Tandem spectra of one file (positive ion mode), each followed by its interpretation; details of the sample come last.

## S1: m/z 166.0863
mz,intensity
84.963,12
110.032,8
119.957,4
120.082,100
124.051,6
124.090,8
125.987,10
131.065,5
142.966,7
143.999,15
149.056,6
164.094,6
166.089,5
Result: The ion is C9H12NO2+. Retention 39 s.

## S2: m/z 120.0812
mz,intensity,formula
96.996,5,
103.054,19,C8H7+ (NH3 lost)
120.081,100,C8H10N+ (precursor)
Result: The ion is C8H10N+. This scan alone may not settle the call. (p = 0.94). Retention 42 s.

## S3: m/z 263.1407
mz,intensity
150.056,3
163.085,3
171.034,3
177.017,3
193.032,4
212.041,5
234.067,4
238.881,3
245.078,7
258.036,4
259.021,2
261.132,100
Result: Tentative composition C11H23N2O3S+. This scan alone may not settle the call. Retention 115 s.

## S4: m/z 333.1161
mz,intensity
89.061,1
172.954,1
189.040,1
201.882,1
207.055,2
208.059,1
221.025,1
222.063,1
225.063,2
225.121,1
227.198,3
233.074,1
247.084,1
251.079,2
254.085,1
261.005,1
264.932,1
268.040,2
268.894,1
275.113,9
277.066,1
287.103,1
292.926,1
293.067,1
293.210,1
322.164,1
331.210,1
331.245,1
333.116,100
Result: Tentative composition C12H22NaO9+. This scan alone may not settle the call. Retention 132 s.

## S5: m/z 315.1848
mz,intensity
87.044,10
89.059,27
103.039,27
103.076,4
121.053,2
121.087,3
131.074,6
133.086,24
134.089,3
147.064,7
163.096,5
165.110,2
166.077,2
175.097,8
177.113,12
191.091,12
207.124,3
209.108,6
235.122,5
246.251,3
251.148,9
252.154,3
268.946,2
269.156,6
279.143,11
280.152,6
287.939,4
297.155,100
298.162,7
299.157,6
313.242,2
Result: Likely magnesium adduct ion: MgC15H31O3S+. (p = 0.50). Retention 133 s.

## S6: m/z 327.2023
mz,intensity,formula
89.060,80,C4H9O2+
90.063,6,
107.072,2,
133.087,100,
134.089,3,
177.113,46,C8H17O4+
178.113,4,
221.138,8,C10H21O5+
239.149,4,
283.174,7,C12H27O7+ (C2H4O lost)
327.202,97,C14H31O8+ (precursor)
Result: The ion is C14H31O8+. Likely class: Organooxygen compounds. (p = 1.00). Retention 141 s.

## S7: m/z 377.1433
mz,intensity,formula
103.039,1,C4H7O3+
116.071,1,
134.983,1,
141.164,1,C10H21+
181.041,1,
207.059,1,
218.115,1,
228.913,1,
233.069,1,
252.084,1,
261.130,2,C10H22NaO6+
263.058,1,
275.115,1,
277.093,1,C11H17O8+
277.845,1,
278.103,1,
296.095,1,
301.139,1,
305.260,1,
319.137,11,
320.147,2,
321.123,1,
327.785,1,
329.057,1,
331.088,1,
335.153,1,
339.164,1,
354.054,1,
355.085,1,
355.183,1,
357.005,1,
357.142,1,
358.146,1,
366.995,1,
375.151,1,
377.141,100,C14H26NaO10+ (precursor)
Result: Tentative composition C14H26NaO10+. This scan alone may not settle the call. (p = 0.90). Retention 144 s.

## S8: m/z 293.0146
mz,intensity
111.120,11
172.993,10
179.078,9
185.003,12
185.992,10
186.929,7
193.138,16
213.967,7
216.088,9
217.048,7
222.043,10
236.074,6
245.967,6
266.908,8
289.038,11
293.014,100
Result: Tentative composition C9H10N4NaO2S2+. This scan alone may not settle the call. Retention 151 s.

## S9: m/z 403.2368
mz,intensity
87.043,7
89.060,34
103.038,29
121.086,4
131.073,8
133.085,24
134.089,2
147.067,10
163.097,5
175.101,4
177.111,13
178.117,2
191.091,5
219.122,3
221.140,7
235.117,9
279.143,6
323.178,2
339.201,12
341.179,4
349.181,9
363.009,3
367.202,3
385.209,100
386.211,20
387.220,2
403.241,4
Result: Likely magnesium adduct ion: MgC14H36N4O6Na+. (p = 0.73). Retention 152 s.

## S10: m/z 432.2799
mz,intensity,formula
89.061,21,
90.063,2,
113.061,2,
131.070,3,
133.086,42,C6H13O3+
177.111,16,C8H17O4+
221.143,5,
265.167,4,
319.093,2,
371.231,5,
372.239,2,
402.242,2,
415.253,100,C18H39O10+ (NH3 lost)
416.256,17,
432.281,30,C18H42NO10+ (precursor)
Result: Tentatively Nonaethylene glycol, OCCOCCOCCOCCOCCOCCOCCOCCOCCO (C18H38O10, [M+NH4]+). Another ion of the same compound would help confirm this. (p = 0.55). Retention 156 s.

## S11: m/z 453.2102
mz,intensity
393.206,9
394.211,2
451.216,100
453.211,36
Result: The ion is C18H38KO10+. Another ion of the same compound would help confirm this. Some main peaks are unassigned, so the spectrum may be mixed. Retention 158 s.

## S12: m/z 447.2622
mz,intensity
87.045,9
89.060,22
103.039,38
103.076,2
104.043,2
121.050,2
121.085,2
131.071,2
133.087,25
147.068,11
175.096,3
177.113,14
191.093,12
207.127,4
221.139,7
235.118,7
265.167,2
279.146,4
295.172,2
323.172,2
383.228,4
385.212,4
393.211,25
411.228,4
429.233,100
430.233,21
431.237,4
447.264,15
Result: By mass alone: 103.039 C4H7O3+, 89.060 C4H9O2+, 87.045 C4H7O2+. Often a marker: 89.060 (polyethylene glycol unit); isomers are possible. Retention 159 s.

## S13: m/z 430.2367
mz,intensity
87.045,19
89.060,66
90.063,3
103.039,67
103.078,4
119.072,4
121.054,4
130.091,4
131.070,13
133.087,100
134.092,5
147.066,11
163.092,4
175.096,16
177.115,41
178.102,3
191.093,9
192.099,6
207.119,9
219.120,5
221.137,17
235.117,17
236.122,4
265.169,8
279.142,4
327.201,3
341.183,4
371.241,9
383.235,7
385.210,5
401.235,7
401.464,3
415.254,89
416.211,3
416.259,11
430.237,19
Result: By mass alone: 103.039 C4H7O3+, 89.060 C4H9O2+, 87.045 C4H7O2+. Often a marker: 89.060 (polyethylene glycol unit); isomers are possible. Retention 159 s.

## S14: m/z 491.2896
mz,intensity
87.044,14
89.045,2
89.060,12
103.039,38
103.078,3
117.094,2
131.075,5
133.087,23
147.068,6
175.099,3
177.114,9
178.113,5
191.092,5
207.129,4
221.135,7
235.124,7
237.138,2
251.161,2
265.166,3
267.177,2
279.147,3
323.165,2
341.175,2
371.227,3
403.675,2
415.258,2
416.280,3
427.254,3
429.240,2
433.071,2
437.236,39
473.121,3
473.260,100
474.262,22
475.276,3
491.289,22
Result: Tentative composition C28H44O5P+. This spectrum alone may not be enough to confirm it. Retention 166 s.

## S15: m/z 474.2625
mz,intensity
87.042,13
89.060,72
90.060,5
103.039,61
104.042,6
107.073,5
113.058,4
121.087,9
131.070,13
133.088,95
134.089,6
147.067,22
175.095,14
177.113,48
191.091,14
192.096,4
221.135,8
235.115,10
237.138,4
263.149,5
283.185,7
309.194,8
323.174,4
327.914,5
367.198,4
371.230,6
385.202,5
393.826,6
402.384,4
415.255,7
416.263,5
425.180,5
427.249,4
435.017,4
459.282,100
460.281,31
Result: By mass alone: 131.070 C6H11O3+, 103.039 C4H7O3+, 89.060 C4H9O2+. Often a marker: 89.060 (polyethylene glycol unit); isomers are possible. Retention 166 s.

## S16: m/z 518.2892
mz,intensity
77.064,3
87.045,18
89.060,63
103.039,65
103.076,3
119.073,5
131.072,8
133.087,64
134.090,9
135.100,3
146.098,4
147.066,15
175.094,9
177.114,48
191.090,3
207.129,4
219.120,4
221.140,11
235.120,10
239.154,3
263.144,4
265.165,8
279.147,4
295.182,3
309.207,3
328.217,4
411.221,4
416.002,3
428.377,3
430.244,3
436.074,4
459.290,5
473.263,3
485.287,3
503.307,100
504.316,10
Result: By mass alone: 103.039 C4H7O3+, 89.060 C4H9O2+, 87.045 C4H7O2+. Often a marker: 89.060 (polyethylene glycol unit); isomers are possible. Retention 171 s.

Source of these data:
Organism: Homo sapiens
Instrument: maXis impact HD
Extract: 90% ethanol-water
Material: stool (fecal swab)
Method: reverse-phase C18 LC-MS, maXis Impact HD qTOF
Project: American Gut Phase 1 - Metabolomics
Accession: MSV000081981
